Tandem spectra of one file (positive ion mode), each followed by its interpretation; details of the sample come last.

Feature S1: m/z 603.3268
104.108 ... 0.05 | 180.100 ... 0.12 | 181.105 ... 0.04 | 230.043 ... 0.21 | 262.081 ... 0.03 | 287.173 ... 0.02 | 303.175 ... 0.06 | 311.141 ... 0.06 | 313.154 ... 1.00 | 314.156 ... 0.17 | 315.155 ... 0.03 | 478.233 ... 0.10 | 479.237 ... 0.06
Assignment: Tentative composition C34H43N4O6+. This scan alone may not settle the call. Observed at 6.5 min.
Fragment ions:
- 104.108 C5H14NO+
- 230.043 C12H8NO4+
- 479.237 C29H35O6+ loss of C5H8N4

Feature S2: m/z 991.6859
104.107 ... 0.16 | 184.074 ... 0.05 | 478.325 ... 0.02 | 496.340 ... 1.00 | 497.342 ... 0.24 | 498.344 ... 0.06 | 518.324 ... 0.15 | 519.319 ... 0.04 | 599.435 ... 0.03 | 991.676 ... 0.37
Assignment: Tentative composition C48H101N2O14P2+. This scan alone may not settle the call. Observed at 6.5 min.
Fragment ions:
- 104.107 C5H14NO+
- 991.676 precursor

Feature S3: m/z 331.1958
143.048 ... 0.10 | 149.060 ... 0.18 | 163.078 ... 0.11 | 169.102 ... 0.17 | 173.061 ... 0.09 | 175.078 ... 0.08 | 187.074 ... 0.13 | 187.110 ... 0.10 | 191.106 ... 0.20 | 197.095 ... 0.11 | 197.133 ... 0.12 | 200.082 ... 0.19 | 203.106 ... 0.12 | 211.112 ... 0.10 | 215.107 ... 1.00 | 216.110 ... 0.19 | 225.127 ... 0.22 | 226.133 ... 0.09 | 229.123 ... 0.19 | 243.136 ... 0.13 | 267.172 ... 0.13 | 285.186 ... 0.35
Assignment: [M+H]+ of C20H26O4; best candidate, uncertain: Carnosol, CC(C)c1cc2c(c(O)c1O)C13CCCC(C)(C)C1CC2OC3=O. Likely class: Prenol lipids. Observed at 6.1 min.
Candidates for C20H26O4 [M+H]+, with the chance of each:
- Carnosol, CC(C)c1cc2c(c(O)c1O)C13CCCC(C)(C)C1CC2OC3=O (0.61)
- CC(C)c1cc2c(c(O)c1O)C1C3CCC(C)(C)C1CC2OC3=O (0.05)
- CC(C)c1cc(O)c2c(c1O)C1CC3C(C)(C)CCCC23C(=O)O1 (0.04)
- CC(C)C1=CC(=O)C2=C(CCC3C(C)(C)CCCC23C(=O)O)C1=O (0.03)
- not listed (0.27)
Fragment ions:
- 143.048 C10H7O+ loss of C10H20O3
- 149.060 C9H9O2+ loss of C11H18O2
- 169.102 C13H13+ loss of C7H14O4
- 173.061 C11H9O2+ loss of C9H18O2
- 187.074 C12H11O2+ loss of C8H16O2
- 187.110 C13H15O+ loss of C7H12O3
- 191.106 C12H15O2+ loss of C8H12O2
- 197.095 C14H13O+ loss of C6H14O3
- 197.133 C15H17+ loss of C5H10O4
- 203.106 C13H15O2+ loss of C7H12O2
- 211.112 C15H15O+ loss of C5H12O3
- 215.107 C14H15O2+ loss of C6H12O2
- 225.127 C16H17O+ loss of C4H10O3
- 229.123 C15H17O2+ loss of C5H10O2
- 243.136 C16H19O2+ loss of C4H8O2
- 267.172 C19H23O+ loss of CH2O2 + H2O
- 285.186 C19H25O2+ loss of CH2O2

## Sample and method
Sample origin: Homo sapiens
MS platform: maXis
Preparation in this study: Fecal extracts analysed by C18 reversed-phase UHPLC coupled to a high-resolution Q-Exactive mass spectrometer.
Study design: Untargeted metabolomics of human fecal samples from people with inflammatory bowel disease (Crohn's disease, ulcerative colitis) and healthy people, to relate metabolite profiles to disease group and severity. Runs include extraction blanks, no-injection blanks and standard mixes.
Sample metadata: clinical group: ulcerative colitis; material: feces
Title: IBD Severity Part 2 Human Samples
